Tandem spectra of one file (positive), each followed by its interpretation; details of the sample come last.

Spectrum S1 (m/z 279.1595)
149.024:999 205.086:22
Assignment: [M+H]+ of C16H22O4; a weak lead is Dibutyl phthalate, CCCCOC(=O)c1ccccc1C(=O)OCCCC or something close to it. Estimated probability 0.61. Eluted at 12.2 min. CE 30.
Possible structures for C16H22O4 [M+H]+ (probability): Dibutyl phthalate, CCCCOC(=O)c1ccccc1C(=O)OCCCC, p=47%; Diisobutyl phthalate, CC(C)COC(=O)c1ccccc1C(=O)OCC(C)C, p=6%; Octyl hydrogen phthalate, CCCCCCCCOC(=O)c1ccccc1C(=O)O, p=5%; something else, p=42%
Peak assignments: m/z 149.024 C8H5O3+

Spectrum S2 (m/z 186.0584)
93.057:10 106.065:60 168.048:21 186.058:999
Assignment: Ion formula probably C8H12NO2S+. The call may need more than this one scan. Estimated probability 0.82. Eluted at 12.2 min. CE 30.
Peak assignments: m/z 93.057 C6H7N+•; m/z 106.065 C7H8N+ loss of CH4O2S; m/z 168.048 C8H10NOS+ loss of H2O; m/z 186.058 precursor

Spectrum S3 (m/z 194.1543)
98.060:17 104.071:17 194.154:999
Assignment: Ion formula probably C12H20NO+. Estimated probability 0.78. Eluted at 12.2 min. CE 30.
Peak assignments: m/z 98.060 C5H8NO+ loss of C7H12; m/z 194.154 precursor

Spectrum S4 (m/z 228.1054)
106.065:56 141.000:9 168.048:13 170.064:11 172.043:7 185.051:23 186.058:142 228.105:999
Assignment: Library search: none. Formula candidates: C11H18NO2S+, score 0.87. If right, neutral C11H17NO2S, [M+H]+. Assuming C11H18NO2S+: peaks explained: 186.058 C8H12NO2S+, 172.043 C7H10NO2S+, 170.064 C8H12NOS+, 168.048 C8H10NOS+, 141.000 C6H5O2S+, 106.065 C7H8N+. Neutral losses: C3H6 to 186.058. Eluted at 12.2 min. CE 30.

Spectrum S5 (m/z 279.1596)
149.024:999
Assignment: [M+H]+ of C16H22O4; a weak lead is Dibutyl phthalate, CCCCOC(=O)c1ccccc1C(=O)OCCCC or something close to it. Likely class: Benzene and substituted derivatives. Estimated probability 0.63. Eluted at 12.2 min. CE 30.
Possible structures for C16H22O4 [M+H]+ (probability): Dibutyl phthalate, CCCCOC(=O)c1ccccc1C(=O)OCCCC, p=48%; Diisobutyl phthalate, CC(C)COC(=O)c1ccccc1C(=O)OCC(C)C, p=7%; Octyl hydrogen phthalate, CCCCCCCCOC(=O)c1ccccc1C(=O)O, p=6%; something else, p=39%
Peak assignments: m/z 149.024 C8H5O3+

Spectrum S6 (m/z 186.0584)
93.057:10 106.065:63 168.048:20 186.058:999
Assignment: Ion formula probably C8H12NO2S+. The call may need more than this one scan. Estimated probability 0.82. Eluted at 12.2 min. CE 30.
Peak assignments: m/z 93.057 C6H7N+•; m/z 106.065 C7H8N+ loss of CH4O2S; m/z 168.048 C8H10NOS+ loss of H2O; m/z 186.058 precursor

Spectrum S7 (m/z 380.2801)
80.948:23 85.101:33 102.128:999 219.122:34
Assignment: Ion formula probably C22H38NO4+. Estimated probability 0.82. Eluted at 12.2 min. CE 30.
Peak assignments: m/z 102.128 C6H16N+

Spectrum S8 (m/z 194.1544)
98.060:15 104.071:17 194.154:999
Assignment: Ion formula probably C12H20NO+. Eluted at 12.2 min. CE 30.

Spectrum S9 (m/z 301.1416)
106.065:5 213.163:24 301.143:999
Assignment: [M+Na]+ of C16H22O4; a weak lead is Dibutyl phthalate, CCCCOC(=O)c1ccccc1C(=O)OCCCC or something close to it. This ion alone may not settle the call. Estimated probability 0.58. Eluted at 12.3 min. CE 30.

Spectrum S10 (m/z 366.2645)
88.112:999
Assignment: Ion formula probably C21H36NO4+. Estimated probability 0.77. Eluted at 12.3 min. CE 30.
Peak assignments: m/z 88.112 C5H14N+

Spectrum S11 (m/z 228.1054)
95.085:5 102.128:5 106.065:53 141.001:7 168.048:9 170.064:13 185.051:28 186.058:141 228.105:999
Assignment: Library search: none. Formula candidates: C11H18NO2S+, score 0.87. If right, neutral C11H17NO2S, [M+H]+. Assuming C11H18NO2S+: fragments: 186.058 C8H12NO2S+, 170.064 C8H12NOS+, 168.048 C8H10NOS+, 141.001 C6H5O2S+, 106.065 C7H8N+. Neutral losses: C3H6 to 186.058. Eluted at 12.3 min. CE 30.

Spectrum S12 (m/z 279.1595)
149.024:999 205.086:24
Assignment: [M+H]+ of C16H22O4; a weak lead is Dibutyl phthalate, CCCCOC(=O)c1ccccc1C(=O)OCCCC or something close to it. Estimated probability 0.63. Eluted at 12.3 min. CE 30.
Possible structures for C16H22O4 [M+H]+ (probability): Dibutyl phthalate, CCCCOC(=O)c1ccccc1C(=O)OCCCC, p=48%; Diisobutyl phthalate, CC(C)COC(=O)c1ccccc1C(=O)OCC(C)C, p=7%; Octyl hydrogen phthalate, CCCCCCCCOC(=O)c1ccccc1C(=O)O, p=6%; Butyl isobutyl phthalate, CCCCOC(=O)c1ccccc1C(=O)OCC(C)C, p=3%; something else, p=36%
Peak assignments: m/z 149.024 C8H5O3+

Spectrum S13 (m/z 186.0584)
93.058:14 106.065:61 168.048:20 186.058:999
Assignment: Ion formula probably C8H12NO2S+. The call may need more than this one scan. Estimated probability 0.81. Eluted at 12.3 min. CE 30.
Peak assignments: m/z 93.058 C6H7N+•; m/z 106.065 C7H8N+ loss of CH4O2S; m/z 168.048 C8H10NOS+ loss of H2O; m/z 186.058 precursor

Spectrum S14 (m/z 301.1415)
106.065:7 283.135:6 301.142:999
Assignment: Ion formula C16H22NaO4+; adduct and structure open. This ion alone may not settle the call. Eluted at 12.3 min. CE 30.

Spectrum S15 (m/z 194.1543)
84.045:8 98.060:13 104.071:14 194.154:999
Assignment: Ion formula C12H20NO+; adduct and structure open. Estimated probability 0.95. Eluted at 12.3 min. CE 30.
Peak assignments: m/z 84.045 C4H6NO+; m/z 98.060 C5H8NO+ loss of C7H12; m/z 194.154 precursor

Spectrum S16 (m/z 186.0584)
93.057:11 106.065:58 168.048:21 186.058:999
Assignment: Ion formula probably C8H12NO2S+. The call may need more than this one scan. Estimated probability 0.82. Eluted at 12.3 min. CE 30.
Peak assignments: m/z 93.057 C6H7N+•; m/z 106.065 C7H8N+ loss of CH4O2S; m/z 168.048 C8H10NOS+ loss of H2O; m/z 186.058 precursor

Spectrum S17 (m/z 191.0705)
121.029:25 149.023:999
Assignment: Ion formula probably C11H11O3+. Estimated probability 0.77. Eluted at 12.3 min. CE 30.
Peak assignments: m/z 149.023 C8H5O3+ loss of C3H6

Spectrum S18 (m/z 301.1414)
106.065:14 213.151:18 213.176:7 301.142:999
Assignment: Ion formula C16H22NaO4+; adduct and structure open. This ion alone may not settle the call. Eluted at 12.3 min. CE 30.

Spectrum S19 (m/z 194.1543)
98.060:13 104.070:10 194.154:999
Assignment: Ion formula probably C12H20NO+. Estimated probability 0.78. Eluted at 12.3 min. CE 30.
Peak assignments: m/z 98.060 C5H8NO+ loss of C7H12; m/z 194.154 precursor

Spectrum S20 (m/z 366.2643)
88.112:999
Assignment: Ion formula probably C21H36NO4+. Estimated probability 0.77. Eluted at 12.3 min. CE 30.
Peak assignments: m/z 88.112 C5H14N+

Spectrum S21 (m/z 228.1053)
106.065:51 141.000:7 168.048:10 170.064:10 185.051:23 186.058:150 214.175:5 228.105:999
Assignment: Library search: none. Formula candidates: C11H18NO2S+, score 0.87. If right, neutral C11H17NO2S, [M+H]+. Assuming C11H18NO2S+: main product ions: 186.058 C8H12NO2S+, 170.064 C8H12NOS+, 168.048 C8H10NOS+, 141.000 C6H5O2S+, 106.065 C7H8N+. Neutral losses: C3H6 to 186.058. Eluted at 12.4 min. CE 30.

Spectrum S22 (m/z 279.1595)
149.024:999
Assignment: [M+H]+ of C16H22O4; a weak lead is Dibutyl phthalate, CCCCOC(=O)c1ccccc1C(=O)OCCCC or something close to it. Estimated probability 0.63. Eluted at 12.4 min. CE 30.
Possible structures for C16H22O4 [M+H]+ (probability): Dibutyl phthalate, CCCCOC(=O)c1ccccc1C(=O)OCCCC, p=47%; Diisobutyl phthalate, CC(C)COC(=O)c1ccccc1C(=O)OCC(C)C, p=6%; Octyl hydrogen phthalate, CCCCCCCCOC(=O)c1ccccc1C(=O)O, p=5%; something else, p=42%
Peak assignments: m/z 149.024 C8H5O3+

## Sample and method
Species: Arabidopsis thaliana
MS platform: Thermo Q Exactive HF hybrid Orbitrap
Sample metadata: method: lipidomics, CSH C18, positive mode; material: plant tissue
Title: Arabidopsis Nit1 knockout metabolomics
